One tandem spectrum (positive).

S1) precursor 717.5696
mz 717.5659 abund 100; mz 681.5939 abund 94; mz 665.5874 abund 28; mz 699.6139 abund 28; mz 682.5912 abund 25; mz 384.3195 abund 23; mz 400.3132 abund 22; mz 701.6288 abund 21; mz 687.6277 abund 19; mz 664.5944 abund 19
Losses from the precursor: HCl to 681.5939. No formula scored well. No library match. Observed at 9.9 min.

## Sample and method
Source given for the study: unidentified soil organisms
Acquired on: TripleTOF 5600
Method: positive mode, TripleTOF 5600
Material: soil
Title: Nitrogen deposition soil samples
Accession: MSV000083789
